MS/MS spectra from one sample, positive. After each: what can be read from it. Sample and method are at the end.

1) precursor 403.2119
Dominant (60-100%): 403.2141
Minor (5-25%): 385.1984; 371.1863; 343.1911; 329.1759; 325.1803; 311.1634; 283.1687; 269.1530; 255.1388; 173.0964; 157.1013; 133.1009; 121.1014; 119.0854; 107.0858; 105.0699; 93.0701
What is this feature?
Precursor loses CH4O to 371.1863, C2H4O2 to 343.1911. By mass alone: 157.1013 C12H13+, 133.1009 C10H13+, 121.1014 C9H13+, 119.0854 C9H11+, 107.0858 C8H11+, 105.0699 C8H9+, 93.0701 C7H9+. Retention time: 9.4 min.

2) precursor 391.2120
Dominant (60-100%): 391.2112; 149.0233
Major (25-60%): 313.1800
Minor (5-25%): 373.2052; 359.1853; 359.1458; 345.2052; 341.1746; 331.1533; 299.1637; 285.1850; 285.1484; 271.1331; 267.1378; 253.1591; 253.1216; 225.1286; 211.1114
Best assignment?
Ion C22H31O6+, likely [M+H]+ of C22H30O6; structure open. Retention time: 8.8 min.
Possible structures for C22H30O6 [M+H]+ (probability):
Neoquassin, COC1=CC(C)C2CC3OC(O)CC4C(C)=C(OC)C(=O)C(C2(C)C1=O)C34C 0.37
COC(=O)C(=CC1=C(C(=O)OC)C23CCCC(C)(C)C2CC1OC3=O)C(C)C 0.03
something else 0.60
Peak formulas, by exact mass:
149.0233 C8H5O3+
211.1114 C15H15O+ loss of C7H16O5
253.1591 C18H21O+ loss of C4H10O5
271.1331 C17H19O3+ loss of C5H12O3
285.1484 C18H21O3+ loss of C4H10O3
285.1850 C19H25O2+ loss of C3H6O4
299.1637 C19H23O3+ loss of C3H8O3
313.1800 C20H25O3+ loss of C2H6O3
331.1533 C19H23O5+ loss of C3H8O
341.1746 C21H25O4+ loss of CH6O2
345.2052 C21H29O4+ loss of CH2O2
359.1853 C21H27O5+ loss of CH4O
391.2112 C22H31O6+ (precursor)

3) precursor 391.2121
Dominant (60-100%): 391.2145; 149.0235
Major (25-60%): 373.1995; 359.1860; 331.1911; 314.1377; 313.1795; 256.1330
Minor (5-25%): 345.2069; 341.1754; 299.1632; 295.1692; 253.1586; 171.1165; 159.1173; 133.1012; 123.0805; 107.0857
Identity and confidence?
Precursor loses CH4O to 359.1860, CH2O2 to 345.2069, C2H4O2 to 331.1911. By mass alone: 171.1165 C13H15+, 159.1173 C12H15+, 133.1012 C10H13+, 123.0805 C8H11O+, 107.0857 C8H11+. Retention time: 9.5 min.

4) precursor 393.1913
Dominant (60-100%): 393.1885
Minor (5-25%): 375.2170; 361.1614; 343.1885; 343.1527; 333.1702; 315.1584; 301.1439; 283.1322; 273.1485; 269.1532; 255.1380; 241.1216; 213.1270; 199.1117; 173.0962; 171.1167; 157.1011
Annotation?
Ion C21H29O7+, likely [M+H]+ of C21H28O7; structure open. Retention time: 9.2 min.
Peak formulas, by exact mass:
157.1011 C12H13+
171.1167 C13H15+
173.0962 C12H13O+
199.1117 C14H15O+ loss of C7H14O6
213.1270 C15H17O+ loss of C6H12O6
241.1216 C16H17O2+ loss of C5H12O5
255.1380 C17H19O2+ loss of C4H10O5
269.1532 C18H21O2+ loss of C3H8O5
273.1485 C17H21O3+ loss of C4H8O4
283.1322 C18H19O3+ loss of C3H10O4
301.1439 C18H21O4+ loss of C3H8O3
315.1584 C19H23O4+ loss of C2H6O3
333.1702 C19H25O5+ loss of C2H4O2
343.1527 C20H23O5+ loss of CH6O2
393.1885 C21H29O7+ (precursor)

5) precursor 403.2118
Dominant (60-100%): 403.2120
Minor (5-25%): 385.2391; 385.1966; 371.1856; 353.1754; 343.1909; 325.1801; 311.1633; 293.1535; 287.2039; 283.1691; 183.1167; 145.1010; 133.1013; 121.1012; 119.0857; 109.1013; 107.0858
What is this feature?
The ion is C23H31O6+. Retention time: 9.5 min.
Peak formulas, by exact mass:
107.0858 C8H11+
109.1013 C8H13+
119.0857 C9H11+
121.1012 C9H13+
133.1013 C10H13+
145.1010 C11H13+
183.1167 C14H15+
283.1691 C19H23O2+ loss of C4H8O4
293.1535 C20H21O2+ loss of C3H10O4
311.1633 C20H23O3+ loss of C3H8O3
325.1801 C21H25O3+ loss of C2H6O3
343.1909 C21H27O4+ loss of C2H4O2
353.1754 C22H25O4+ loss of CH6O2
371.1856 C22H27O5+ loss of CH4O
403.2120 C23H31O6+ (precursor)

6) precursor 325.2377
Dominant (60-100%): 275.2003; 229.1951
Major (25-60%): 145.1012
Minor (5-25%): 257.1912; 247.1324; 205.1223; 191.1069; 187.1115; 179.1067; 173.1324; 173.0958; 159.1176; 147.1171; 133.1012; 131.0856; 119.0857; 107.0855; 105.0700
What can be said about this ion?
Ion C19H33O4+, likely [M+H]+ of C19H32O4; structure open. Retention time: 9.4 min.
Peak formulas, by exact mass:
105.0700 C8H9+
107.0855 C8H11+
119.0857 C9H11+
131.0856 C10H11+ loss of C9H22O4
133.1012 C10H13+ loss of C9H20O4
145.1012 C11H13+ loss of C8H20O4
147.1171 C11H15+ loss of C8H18O4
159.1176 C12H15+ loss of C7H18O4
173.0958 C12H13O+ loss of C7H20O3
173.1324 C13H17+ loss of C6H16O4
179.1067 C11H15O2+ loss of C8H18O2
229.1951 C17H25+ loss of C2H8O4
275.2003 C18H27O2+ loss of CH6O2

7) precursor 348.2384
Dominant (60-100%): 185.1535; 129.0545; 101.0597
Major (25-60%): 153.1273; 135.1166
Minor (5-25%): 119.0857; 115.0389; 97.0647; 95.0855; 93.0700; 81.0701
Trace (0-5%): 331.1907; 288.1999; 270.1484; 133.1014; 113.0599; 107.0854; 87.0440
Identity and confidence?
Tentatively 6-(5-hexoxy-5-oxopentanoyl)oxyhexanoic acid, CCCCCCOC(=O)CCCC(=O)OCCCCCC(=O)O or a related isomer (C17H30O6, [M+NH4]+). Likely class: Fatty Acyls. Retention time: 10.3 min.
Peak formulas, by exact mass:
81.0701 C6H9+
87.0440 C4H7O2+
93.0700 C7H9+
95.0855 C7H11+
97.0647 C6H9O+
101.0597 C5H9O2+
107.0854 C8H11+
113.0599 C6H9O2+
115.0389 C5H7O3+
119.0857 C9H11+
129.0545 C6H9O3+
133.1014 C10H13+
135.1166 C10H15+
153.1273 C10H17O+ loss of C7H17NO5
185.1535 C11H21O2+ loss of C6H13NO4

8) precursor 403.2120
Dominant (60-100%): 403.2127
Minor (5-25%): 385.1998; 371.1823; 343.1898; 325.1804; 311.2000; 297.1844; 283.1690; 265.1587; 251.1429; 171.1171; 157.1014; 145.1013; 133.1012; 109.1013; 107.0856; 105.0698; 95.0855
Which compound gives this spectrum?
Tentative composition C23H31O6+. Retention time: 9.7 min.
Peak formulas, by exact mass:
95.0855 C7H11+
105.0698 C8H9+
107.0856 C8H11+
109.1013 C8H13+
133.1012 C10H13+
145.1013 C11H13+
157.1014 C12H13+
171.1171 C13H15+
251.1429 C18H19O+ loss of C5H12O5
265.1587 C19H21O+ loss of C4H10O5
283.1690 C19H23O2+ loss of C4H8O4
297.1844 C20H25O2+ loss of C3H6O4
311.2000 C21H27O2+ loss of C2H4O4
325.1804 C21H25O3+ loss of C2H6O3
343.1898 C21H27O4+ loss of C2H4O2
385.1998 C23H29O5+ loss of H2O
403.2127 C23H31O6+ (precursor)

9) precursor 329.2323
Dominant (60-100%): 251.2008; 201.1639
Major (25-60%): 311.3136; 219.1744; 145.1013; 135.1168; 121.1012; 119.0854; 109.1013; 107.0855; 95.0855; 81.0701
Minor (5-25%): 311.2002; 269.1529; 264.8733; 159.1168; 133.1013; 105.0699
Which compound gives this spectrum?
Ion C18H33O5+, likely [M+H]+ of C18H32O5; structure open. Retention time: 10.3 min.
Peak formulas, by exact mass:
81.0701 C6H9+
95.0855 C7H11+
105.0699 C8H9+
107.0855 C8H11+
109.1013 C8H13+
119.0854 C9H11+
121.1012 C9H13+
133.1013 C10H13+ loss of C8H20O5
135.1168 C10H15+ loss of C8H18O5
145.1013 C11H13+ loss of C7H20O5
159.1168 C12H15+ loss of C6H18O5
201.1639 C15H21+ loss of C3H12O5
219.1744 C15H23O+ loss of C3H10O4
251.2008 C16H27O2+ loss of C2H6O3

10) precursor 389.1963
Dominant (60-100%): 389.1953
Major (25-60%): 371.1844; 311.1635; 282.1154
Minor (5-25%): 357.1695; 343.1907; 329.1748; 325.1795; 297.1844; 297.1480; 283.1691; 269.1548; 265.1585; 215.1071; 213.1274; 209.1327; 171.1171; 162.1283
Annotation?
The ion is C22H29O6+. Retention time: 8.8 min.
Possible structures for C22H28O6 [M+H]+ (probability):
Quassin, COC1=CC(C)C2CC3OC(=O)CC4C(C)=C(OC)C(=O)C(C2(C)C1=O)C34C 0.22
COC(=O)C1=CCC23CCC(C(C)(C=CC=C(C)C(=O)O)OC2=O)C3(C)CC1 0.05
something else 0.73
Peak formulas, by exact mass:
171.1171 C13H15+
209.1327 C16H17+ loss of C6H12O6
213.1274 C15H17O+ loss of C7H12O5
215.1071 C14H15O2+ loss of C8H14O4
265.1585 C19H21O+ loss of C3H8O5
269.1548 C18H21O2+ loss of C4H8O4
283.1691 C19H23O2+ loss of C3H6O4
297.1480 C19H21O3+ loss of C3H8O3
297.1844 C20H25O2+ loss of C2H4O4
311.1635 C20H23O3+ loss of C2H6O3
325.1795 C21H25O3+ loss of CH2O2 + H2O
329.1748 C20H25O4+ loss of C2H4O2
343.1907 C21H27O4+ loss of CH2O2
357.1695 C21H25O5+ loss of CH4O
371.1844 C22H27O5+ loss of H2O
389.1953 C22H29O6+ (precursor)

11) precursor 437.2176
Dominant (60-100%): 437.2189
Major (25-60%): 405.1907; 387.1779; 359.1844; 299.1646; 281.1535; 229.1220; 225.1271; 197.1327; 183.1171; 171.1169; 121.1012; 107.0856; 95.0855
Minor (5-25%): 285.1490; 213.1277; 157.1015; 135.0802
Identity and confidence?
Tentative composition C23H33O8+. Retention time: 9.4 min.
Peak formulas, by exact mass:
95.0855 C7H11+
107.0856 C8H11+
121.1012 C9H13+
135.0802 C9H11O+
157.1015 C12H13+
171.1169 C13H15+
183.1171 C14H15+
197.1327 C15H17+
213.1277 C15H17O+
225.1271 C16H17O+
229.1220 C15H17O2+
285.1490 C18H21O3+ loss of C5H12O5
299.1646 C19H23O3+ loss of C4H10O5
359.1844 C21H27O5+ loss of C2H6O3
405.1907 C22H29O7+ loss of CH4O
437.2189 C23H33O8+ (precursor)

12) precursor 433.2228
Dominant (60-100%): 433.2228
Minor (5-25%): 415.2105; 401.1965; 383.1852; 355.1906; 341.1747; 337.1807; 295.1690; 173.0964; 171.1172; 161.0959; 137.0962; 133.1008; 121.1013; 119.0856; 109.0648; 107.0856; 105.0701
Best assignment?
Ion C24H33O7+, likely [M+H]+ of C24H32O7; structure open. Retention time: 9.8 min.
Peak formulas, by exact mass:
105.0701 C8H9+
107.0856 C8H11+
109.0648 C7H9O+
119.0856 C9H11+
121.1013 C9H13+
133.1008 C10H13+
137.0962 C9H13O+
161.0959 C11H13O+
171.1172 C13H15+
173.0964 C12H13O+
295.1690 C20H23O2+ loss of C4H10O5
337.1807 C22H25O3+ loss of C2H8O4
341.1747 C21H25O4+ loss of C3H8O3
355.1906 C22H27O4+ loss of C2H6O3
383.1852 C23H27O5+ loss of CH6O2
401.1965 C23H29O6+ loss of CH4O
415.2105 C24H31O6+ loss of H2O
433.2228 C24H33O7+ (precursor)

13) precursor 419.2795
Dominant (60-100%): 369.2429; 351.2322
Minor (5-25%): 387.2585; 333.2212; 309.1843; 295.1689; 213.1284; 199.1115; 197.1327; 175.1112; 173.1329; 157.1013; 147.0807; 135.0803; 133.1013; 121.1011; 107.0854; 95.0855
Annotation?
Ion C25H39O5+, likely [M+H]+ of C25H38O5; structure open. Retention time: 9.8 min.
Peak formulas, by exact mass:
95.0855 C7H11+
107.0854 C8H11+
121.1011 C9H13+
133.1013 C10H13+
135.0803 C9H11O+
147.0807 C10H11O+
157.1013 C12H13+
173.1329 C13H17+
175.1112 C12H15O+
197.1327 C15H17+
199.1115 C14H15O+
213.1284 C15H17O+
333.2212 C24H29O+ loss of CH10O4
351.2322 C24H31O2+ loss of CH8O3
369.2429 C24H33O3+ loss of CH6O2

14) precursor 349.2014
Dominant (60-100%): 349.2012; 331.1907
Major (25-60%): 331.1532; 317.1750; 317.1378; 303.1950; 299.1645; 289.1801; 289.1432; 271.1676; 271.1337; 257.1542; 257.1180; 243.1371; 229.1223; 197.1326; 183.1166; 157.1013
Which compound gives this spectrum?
Ion C20H29O5+, likely [M+H]+ of C20H28O5; structure open. Retention time: 9.0 min.
Peak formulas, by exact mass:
157.1013 C12H13+ loss of C8H16O5
183.1166 C14H15+ loss of C6H14O5
197.1326 C15H17+ loss of C5H12O5
229.1223 C15H17O2+ loss of C5H12O3
243.1371 C16H19O2+ loss of C4H10O3
257.1542 C17H21O2+ loss of C3H8O3
271.1337 C17H19O3+ loss of C3H10O2
289.1432 C17H21O4+ loss of C3H8O
289.1801 C18H25O3+ loss of C2H4O2
299.1645 C19H23O3+ loss of CH6O2
303.1950 C19H27O3+ loss of CH2O2
317.1750 C19H25O4+ loss of CH4O
331.1907 C20H27O4+ loss of H2O
349.2012 C20H29O5+ (precursor)

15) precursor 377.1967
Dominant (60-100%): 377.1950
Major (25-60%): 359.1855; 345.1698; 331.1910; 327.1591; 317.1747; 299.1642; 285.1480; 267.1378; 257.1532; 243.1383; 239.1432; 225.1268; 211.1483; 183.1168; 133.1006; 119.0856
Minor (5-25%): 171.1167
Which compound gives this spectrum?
Ion C21H29O6+, likely [M+H]+ of C21H28O6; structure open. Retention time: 9.4 min.
Peak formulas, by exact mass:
119.0856 C9H11+
133.1006 C10H13+
171.1167 C13H15+
183.1168 C14H15+ loss of C7H14O6
211.1483 C16H19+ loss of C5H10O6
225.1268 C16H17O+ loss of C5H12O5
239.1432 C17H19O+ loss of C4H10O5
243.1383 C16H19O2+ loss of C5H10O4
257.1532 C17H21O2+ loss of C4H8O4
267.1378 C18H19O2+ loss of C3H10O4
285.1480 C18H21O3+ loss of C3H8O3
299.1642 C19H23O3+ loss of C2H6O3
317.1747 C19H25O4+ loss of C2H4O2
327.1591 C20H23O4+ loss of CH6O2
331.1910 C20H27O4+ loss of CH2O2
345.1698 C20H25O5+ loss of CH4O
359.1855 C21H27O5+ loss of H2O
377.1950 C21H29O6+ (precursor)

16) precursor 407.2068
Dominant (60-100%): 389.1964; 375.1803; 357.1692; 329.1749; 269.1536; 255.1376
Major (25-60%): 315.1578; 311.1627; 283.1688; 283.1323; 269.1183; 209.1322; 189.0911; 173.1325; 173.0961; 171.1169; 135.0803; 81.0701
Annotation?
Precursor loses H2O to 389.1964, CH4O to 375.1803. By mass alone: 173.1325 C13H17+, 171.1169 C13H15+, 135.0803 C9H11O+, 81.0701 C6H9+. Retention time: 9.0 min.

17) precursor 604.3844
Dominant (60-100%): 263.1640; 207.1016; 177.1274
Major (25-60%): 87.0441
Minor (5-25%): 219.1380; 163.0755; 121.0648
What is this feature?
Likely Cc1cc(CCC(=O)OCCOCCOCCOC(=O)CCc2cc(C)c(O)c(C(C)(C)C)c2)cc(C(C)(C)C)c1O (C34H50O8, [M+NH4]+). Likely class: Benzene and substituted derivatives. Retention time: 10.9 min.
Possible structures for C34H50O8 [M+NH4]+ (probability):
Cc1cc(CCC(=O)OCCOCCOCCOC(=O)CCc2cc(C)c(O)c(C(C)(C)C)c2)cc(C(C)(C)C)c1O 0.85
something else 0.15
Peak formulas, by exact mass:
87.0441 C4H7O2+
121.0648 C8H9O+
163.0755 C10H11O2+
177.1274 C12H17O+
207.1016 C12H15O3+
219.1380 C14H19O2+
263.1640 C16H23O3+

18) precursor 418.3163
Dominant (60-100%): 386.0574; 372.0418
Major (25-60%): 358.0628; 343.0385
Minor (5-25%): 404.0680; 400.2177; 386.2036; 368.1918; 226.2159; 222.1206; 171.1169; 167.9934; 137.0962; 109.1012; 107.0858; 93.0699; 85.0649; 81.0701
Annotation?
The ion is C22H44NO6+. A better scan would help confirm this. Much of the strong signal is not assigned to this ion. Retention time: 10.8 min.

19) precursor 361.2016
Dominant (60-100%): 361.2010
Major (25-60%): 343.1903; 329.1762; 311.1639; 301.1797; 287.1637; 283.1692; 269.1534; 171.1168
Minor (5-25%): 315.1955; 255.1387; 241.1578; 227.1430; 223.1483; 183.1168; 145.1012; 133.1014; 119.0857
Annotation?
The ion is C21H29O5+. Retention time: 9.8 min.
Peak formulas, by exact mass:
119.0857 C9H11+
133.1014 C10H13+
145.1012 C11H13+
171.1168 C13H15+ loss of C8H14O5
183.1168 C14H15+ loss of C7H14O5
223.1483 C17H19+ loss of C4H10O5
227.1430 C16H19O+ loss of C5H10O4
241.1578 C17H21O+ loss of C4H8O4
255.1387 C17H19O2+ loss of C4H10O3
269.1534 C18H21O2+ loss of C3H8O3
283.1692 C19H23O2+ loss of C2H6O3
287.1637 C18H23O3+ loss of C3H6O2
301.1797 C19H25O3+ loss of C2H4O2
311.1639 C20H23O3+ loss of CH6O2
315.1955 C20H27O3+ loss of CH2O2
343.1903 C21H27O4+ loss of H2O
361.2010 C21H29O5+ (precursor)

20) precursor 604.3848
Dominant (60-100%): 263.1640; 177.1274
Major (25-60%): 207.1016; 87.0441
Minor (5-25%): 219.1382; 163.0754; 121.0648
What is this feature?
Likely Cc1cc(CCC(=O)OCCOCCOCCOC(=O)CCc2cc(C)c(O)c(C(C)(C)C)c2)cc(C(C)(C)C)c1O (C34H50O8, [M+NH4]+). Likely class: Benzene and substituted derivatives. Retention time: 10.8 min.
Possible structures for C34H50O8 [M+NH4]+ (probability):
Cc1cc(CCC(=O)OCCOCCOCCOC(=O)CCc2cc(C)c(O)c(C(C)(C)C)c2)cc(C(C)(C)C)c1O 0.85
something else 0.15
Peak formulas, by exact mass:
87.0441 C4H7O2+
121.0648 C8H9O+
163.0754 C10H11O2+
177.1274 C12H17O+
207.1016 C12H15O3+
219.1382 C14H19O2+
263.1640 C16H23O3+

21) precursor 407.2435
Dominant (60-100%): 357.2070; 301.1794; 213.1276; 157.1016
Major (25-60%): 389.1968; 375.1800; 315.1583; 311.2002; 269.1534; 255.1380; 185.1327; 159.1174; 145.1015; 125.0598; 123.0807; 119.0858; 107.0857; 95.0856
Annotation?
Tentative composition C23H35O6+. Retention time: 9.8 min.
Possible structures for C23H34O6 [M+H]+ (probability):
Tetrahydrocortisone-21-acetate, CC(=O)OCC(=O)C1(O)CCC2C3CCC4CC(O)CCC4(C)C3C(=O)CC21C 0.19
CC(=O)OCC(=O)C1(O)CCC2C3CCC4CC(=O)CCC4(C)C3C(O)CC21C 0.06
something else 0.75
Peak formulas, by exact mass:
95.0856 C7H11+
107.0857 C8H11+
119.0858 C9H11+
123.0807 C8H11O+
125.0598 C7H9O2+
145.1015 C11H13+
157.1016 C12H13+
159.1174 C12H15+
185.1327 C14H17+
213.1276 C15H17O+ loss of C8H18O5
301.1794 C19H25O3+ loss of C4H10O3
311.2002 C21H27O2+ loss of C2H8O4
357.2070 C22H29O4+ loss of CH6O2

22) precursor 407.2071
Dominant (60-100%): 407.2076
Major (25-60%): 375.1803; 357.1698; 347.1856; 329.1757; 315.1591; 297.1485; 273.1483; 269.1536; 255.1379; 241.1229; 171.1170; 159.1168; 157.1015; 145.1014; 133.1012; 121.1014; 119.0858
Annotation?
Ion C22H31O7+, likely [M+H]+ of C22H30O7; structure open. Retention time: 9.5 min.
Peak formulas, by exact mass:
119.0858 C9H11+
121.1014 C9H13+
133.1012 C10H13+
145.1014 C11H13+
157.1015 C12H13+
159.1168 C12H15+
171.1170 C13H15+
241.1229 C16H17O2+ loss of C6H14O5
255.1379 C17H19O2+ loss of C5H12O5
269.1536 C18H21O2+ loss of C4H10O5
273.1483 C17H21O3+ loss of C5H10O4
297.1485 C19H21O3+ loss of C3H10O4
315.1591 C19H23O4+ loss of C3H8O3
329.1757 C20H25O4+ loss of C2H6O3
347.1856 C20H27O5+ loss of C2H4O2
357.1698 C21H25O5+ loss of CH6O2
375.1803 C21H27O6+ loss of CH4O
407.2076 C22H31O7+ (precursor)

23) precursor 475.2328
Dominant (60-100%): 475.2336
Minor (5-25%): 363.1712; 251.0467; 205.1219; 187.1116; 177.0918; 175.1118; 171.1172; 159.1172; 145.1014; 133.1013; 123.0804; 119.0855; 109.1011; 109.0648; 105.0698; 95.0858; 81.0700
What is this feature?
The ion is C26H35O8+. Retention time: 9.6 min.
Possible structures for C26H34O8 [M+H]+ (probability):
Terretonin D, C=C1CC2C3(C)CCC(=O)C(C)(C)C3C(=O)C(O)C2(C)C2C(=O)OC(C)(C(=O)OC)C(=O)C12C 0.19
Terreustoxin E, C=C1CC2C3(C)CCC(=O)C(C)(C)C3C(=O)C(O)C2(C)C2(C(=O)OC)C(=O)C(C)OC(=O)C12C 0.10
something else 0.71
Peak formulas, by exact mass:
81.0700 C6H9+
95.0858 C7H11+
105.0698 C8H9+
109.0648 C7H9O+
109.1011 C8H13+
119.0855 C9H11+
123.0804 C8H11O+
133.1013 C10H13+
145.1014 C11H13+
159.1172 C12H15+
171.1172 C13H15+
175.1118 C12H15O+
177.0918 C11H13O2+
187.1116 C13H15O+
205.1219 C13H17O2+
475.2336 C26H35O8+ (precursor)

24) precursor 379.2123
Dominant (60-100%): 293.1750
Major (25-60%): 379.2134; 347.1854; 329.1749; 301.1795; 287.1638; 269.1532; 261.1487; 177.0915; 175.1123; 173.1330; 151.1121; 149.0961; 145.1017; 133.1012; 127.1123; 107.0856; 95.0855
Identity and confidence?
Ion C21H31O6+, likely [M+H]+ of C21H30O6; structure open. Retention time: 9.7 min.
Peak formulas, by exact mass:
95.0855 C7H11+
107.0856 C8H11+
127.1123 C8H15O+
133.1012 C10H13+
145.1017 C11H13+
149.0961 C10H13O+
151.1121 C10H15O+
173.1330 C13H17+
175.1123 C12H15O+
177.0915 C11H13O2+
261.1487 C16H21O3+ loss of C5H10O3
269.1532 C18H21O2+ loss of C3H10O4
287.1638 C18H23O3+ loss of C3H8O3
293.1750 C17H25O4+ loss of C4H6O2
301.1795 C19H25O3+ loss of C2H6O3
329.1749 C20H25O4+ loss of CH6O2
347.1854 C20H27O5+ loss of CH4O
379.2134 C21H31O6+ (precursor)

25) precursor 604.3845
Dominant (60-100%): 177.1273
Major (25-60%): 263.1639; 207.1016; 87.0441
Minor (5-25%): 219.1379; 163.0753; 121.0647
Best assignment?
Likely Cc1cc(CCC(=O)OCCOCCOCCOC(=O)CCc2cc(C)c(O)c(C(C)(C)C)c2)cc(C(C)(C)C)c1O (C34H50O8, [M+NH4]+). Likely class: Benzene and substituted derivatives. Retention time: 10.7 min.
Possible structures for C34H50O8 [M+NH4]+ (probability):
Cc1cc(CCC(=O)OCCOCCOCCOC(=O)CCc2cc(C)c(O)c(C(C)(C)C)c2)cc(C(C)(C)C)c1O 0.85
something else 0.15
Peak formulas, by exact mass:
87.0441 C4H7O2+
121.0647 C8H9O+
163.0753 C10H11O2+
177.1273 C12H17O+
207.1016 C12H15O3+
219.1379 C14H19O2+
263.1639 C16H23O3+

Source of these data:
Source given for the study: environmental samples
Mass spectrometer: Q Exactive
Sample: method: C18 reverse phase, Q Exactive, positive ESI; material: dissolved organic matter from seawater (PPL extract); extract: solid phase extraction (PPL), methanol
Data set: Lab ETNP 2017 and 2018
